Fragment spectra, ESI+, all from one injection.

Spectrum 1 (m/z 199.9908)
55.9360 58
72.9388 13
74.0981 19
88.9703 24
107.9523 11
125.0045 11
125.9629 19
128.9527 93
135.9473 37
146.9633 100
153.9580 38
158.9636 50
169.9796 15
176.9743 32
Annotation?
Reads as inorganic or metal-containing ion. Elutes at 5.7 min.

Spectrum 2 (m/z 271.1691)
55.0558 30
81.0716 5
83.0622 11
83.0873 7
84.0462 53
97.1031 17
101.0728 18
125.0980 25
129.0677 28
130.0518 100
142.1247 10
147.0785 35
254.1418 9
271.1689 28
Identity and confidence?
Ion formula probably C18H23O2+. Possibly formed in the source. Much of the strong signal is not assigned to this ion. Elutes at 5.7 min.

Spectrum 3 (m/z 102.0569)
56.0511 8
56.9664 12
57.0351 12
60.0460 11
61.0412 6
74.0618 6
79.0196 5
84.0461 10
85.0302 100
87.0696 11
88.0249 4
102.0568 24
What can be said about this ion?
Mass differences fit NH3 to 85.0302, C2H2O to 60.0460, CH3NO to 57.0351. Elutes at 5.7 min.

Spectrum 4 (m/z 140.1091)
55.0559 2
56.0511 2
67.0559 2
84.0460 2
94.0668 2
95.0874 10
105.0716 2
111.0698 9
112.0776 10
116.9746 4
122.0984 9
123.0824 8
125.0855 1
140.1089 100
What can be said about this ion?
Mass differences fit NH3 to 123.0824, H2O to 122.0984, C2H4 to 112.0776, CH3NO to 95.0874. Elutes at 5.7 min.

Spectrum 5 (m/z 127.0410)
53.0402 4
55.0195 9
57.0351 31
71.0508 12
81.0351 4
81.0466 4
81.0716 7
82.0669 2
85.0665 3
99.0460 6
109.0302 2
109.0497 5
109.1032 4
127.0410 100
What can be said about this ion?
Mass differences fit CO to 99.0460, CH2O2 to 81.0351, C2H2O3 to 53.0402. Elutes at 5.8 min.

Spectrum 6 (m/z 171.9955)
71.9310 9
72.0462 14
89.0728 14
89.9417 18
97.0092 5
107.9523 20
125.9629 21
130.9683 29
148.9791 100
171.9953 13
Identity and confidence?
Reads as inorganic or metal-containing ion. Elutes at 5.9 min.

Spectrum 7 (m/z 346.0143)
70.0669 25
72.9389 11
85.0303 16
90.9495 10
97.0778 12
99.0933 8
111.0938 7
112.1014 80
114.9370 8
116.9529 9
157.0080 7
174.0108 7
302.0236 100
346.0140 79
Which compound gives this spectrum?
Probably not a sample metabolite as such: calcium adduct ion, CaC15H13NO4Cl+. Elutes at 5.9 min.

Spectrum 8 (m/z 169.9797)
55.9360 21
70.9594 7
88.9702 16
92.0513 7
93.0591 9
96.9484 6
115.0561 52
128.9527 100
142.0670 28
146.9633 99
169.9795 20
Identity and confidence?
Reads as inorganic or metal-containing ion. Elutes at 6.0 min.

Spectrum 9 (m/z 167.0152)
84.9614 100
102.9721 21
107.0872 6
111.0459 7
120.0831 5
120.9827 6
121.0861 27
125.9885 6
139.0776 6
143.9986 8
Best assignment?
Probably not a sample metabolite as such: iron adduct ion, FeC7H11O+. Elutes at 6.1 min.

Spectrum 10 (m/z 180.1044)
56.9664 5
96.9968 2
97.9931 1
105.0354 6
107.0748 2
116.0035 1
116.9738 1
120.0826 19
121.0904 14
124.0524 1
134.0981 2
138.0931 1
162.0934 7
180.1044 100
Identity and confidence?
Mass differences fit H2O to 162.0934, C2H4O2 to 120.0826. Elutes at 6.1 min.

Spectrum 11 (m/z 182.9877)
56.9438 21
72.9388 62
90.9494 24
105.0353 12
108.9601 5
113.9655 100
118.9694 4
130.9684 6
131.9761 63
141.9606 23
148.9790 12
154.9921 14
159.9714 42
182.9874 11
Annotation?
Reads as inorganic or metal-containing ion. Elutes at 6.2 min.

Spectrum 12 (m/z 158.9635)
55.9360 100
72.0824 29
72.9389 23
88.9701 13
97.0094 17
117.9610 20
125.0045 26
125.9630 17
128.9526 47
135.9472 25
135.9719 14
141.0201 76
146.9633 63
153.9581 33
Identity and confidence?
Reads as inorganic or metal-containing ion. Elutes at 6.2 min.

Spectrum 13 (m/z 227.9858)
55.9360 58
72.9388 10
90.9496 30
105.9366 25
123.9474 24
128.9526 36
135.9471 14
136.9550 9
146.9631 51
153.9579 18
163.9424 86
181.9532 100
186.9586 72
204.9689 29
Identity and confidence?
Reads as inorganic or metal-containing ion. Elutes at 6.2 min.

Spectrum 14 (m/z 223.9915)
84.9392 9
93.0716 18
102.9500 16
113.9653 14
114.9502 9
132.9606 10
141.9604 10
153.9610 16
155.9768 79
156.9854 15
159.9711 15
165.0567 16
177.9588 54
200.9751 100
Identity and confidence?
Reads as inorganic or metal-containing ion. Elutes at 6.3 min.

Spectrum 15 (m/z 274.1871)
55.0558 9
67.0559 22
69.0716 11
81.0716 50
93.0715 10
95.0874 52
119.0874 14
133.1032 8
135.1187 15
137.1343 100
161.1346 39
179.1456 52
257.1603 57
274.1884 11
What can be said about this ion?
Ion formula probably C11H24N5O3+. This spectrum alone may not be enough to confirm it. Much of the strong signal is not assigned to this ion. Elutes at 6.3 min.

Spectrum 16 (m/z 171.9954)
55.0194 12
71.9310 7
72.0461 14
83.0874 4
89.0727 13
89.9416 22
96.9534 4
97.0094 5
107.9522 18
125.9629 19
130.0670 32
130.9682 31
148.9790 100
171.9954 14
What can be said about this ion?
Reads as inorganic or metal-containing ion. Elutes at 6.4 min.

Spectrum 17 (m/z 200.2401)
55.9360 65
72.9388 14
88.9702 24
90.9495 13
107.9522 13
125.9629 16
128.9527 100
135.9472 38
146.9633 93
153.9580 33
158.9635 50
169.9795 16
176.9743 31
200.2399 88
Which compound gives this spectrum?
Reads as inorganic or metal-containing ion. Elutes at 6.4 min.

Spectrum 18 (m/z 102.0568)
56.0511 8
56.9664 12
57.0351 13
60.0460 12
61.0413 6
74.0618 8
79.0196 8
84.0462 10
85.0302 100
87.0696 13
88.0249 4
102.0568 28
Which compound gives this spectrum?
Mass differences fit NH3 to 85.0302, H2O to 84.0462, C2H2O to 60.0460, CH3NO to 57.0351. Elutes at 6.5 min.

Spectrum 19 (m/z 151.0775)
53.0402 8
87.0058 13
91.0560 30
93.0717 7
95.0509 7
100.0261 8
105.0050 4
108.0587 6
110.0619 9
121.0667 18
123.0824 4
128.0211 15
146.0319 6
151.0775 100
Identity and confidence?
Mass differences fit CO to 123.0824, CH2O to 121.0667, C2H4O2 to 91.0560. Elutes at 6.5 min.

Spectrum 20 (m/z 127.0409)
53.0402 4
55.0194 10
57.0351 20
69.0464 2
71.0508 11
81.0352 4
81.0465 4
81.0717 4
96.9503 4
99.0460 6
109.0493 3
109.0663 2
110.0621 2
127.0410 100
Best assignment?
Mass differences fit CO to 99.0460, CH2O2 to 81.0352, C2H2O3 to 53.0402. Elutes at 6.5 min.

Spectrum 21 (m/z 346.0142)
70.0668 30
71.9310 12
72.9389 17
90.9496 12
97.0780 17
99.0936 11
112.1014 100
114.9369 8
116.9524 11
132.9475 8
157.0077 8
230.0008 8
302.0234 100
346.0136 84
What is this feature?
Probably not a sample metabolite as such: calcium adduct ion, CaC15H13NO4Cl+. Elutes at 6.6 min.

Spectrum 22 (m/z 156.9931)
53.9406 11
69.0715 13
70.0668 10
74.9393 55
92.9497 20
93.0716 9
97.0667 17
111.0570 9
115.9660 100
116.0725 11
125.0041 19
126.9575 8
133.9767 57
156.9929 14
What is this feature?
Reads as inorganic or metal-containing ion. Elutes at 6.7 min.

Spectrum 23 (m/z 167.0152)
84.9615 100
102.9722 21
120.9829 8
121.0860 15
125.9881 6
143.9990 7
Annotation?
Probably not a sample metabolite as such: iron adduct ion, FeC7H11O+. Elutes at 6.8 min.

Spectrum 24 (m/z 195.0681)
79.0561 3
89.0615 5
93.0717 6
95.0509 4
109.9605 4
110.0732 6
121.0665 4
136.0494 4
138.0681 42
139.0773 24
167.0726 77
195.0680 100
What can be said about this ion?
Ion formula probably C7H15O4S+. This spectrum alone may not be enough to confirm it. Elutes at 6.8 min.

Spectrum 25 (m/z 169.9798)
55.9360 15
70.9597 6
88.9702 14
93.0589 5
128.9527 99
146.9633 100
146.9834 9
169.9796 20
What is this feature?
Reads as inorganic or metal-containing ion. Elutes at 6.8 min.

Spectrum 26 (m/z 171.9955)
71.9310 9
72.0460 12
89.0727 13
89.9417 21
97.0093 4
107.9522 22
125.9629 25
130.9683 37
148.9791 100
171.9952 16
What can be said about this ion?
Reads as inorganic or metal-containing ion. Elutes at 6.8 min.

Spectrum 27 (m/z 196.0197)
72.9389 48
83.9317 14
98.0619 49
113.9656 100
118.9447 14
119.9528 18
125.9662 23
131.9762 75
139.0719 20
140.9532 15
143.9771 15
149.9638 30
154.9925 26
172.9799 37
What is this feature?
Reads as inorganic or metal-containing ion. Elutes at 6.9 min.

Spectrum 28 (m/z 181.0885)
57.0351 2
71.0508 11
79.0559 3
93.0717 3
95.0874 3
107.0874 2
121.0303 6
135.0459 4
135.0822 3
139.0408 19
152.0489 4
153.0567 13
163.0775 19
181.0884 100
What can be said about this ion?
Mass differences fit H2O to 163.0775, C2H4 to 153.0567, C3H6 to 139.0408, C3H2O3 to 95.0874. Elutes at 7.0 min.

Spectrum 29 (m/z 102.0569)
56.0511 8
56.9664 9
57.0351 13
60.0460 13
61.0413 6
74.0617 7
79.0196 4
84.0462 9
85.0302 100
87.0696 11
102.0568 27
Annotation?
Mass differences fit NH3 to 85.0302, C2H2O to 60.0460, CH3NO to 57.0351. Elutes at 7.0 min.

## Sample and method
Organism: Homo sapiens
Study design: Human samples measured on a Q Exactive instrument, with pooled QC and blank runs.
Sample metadata: method: Q Exactive
Data set: data grenoble-08-06-2020-blabla
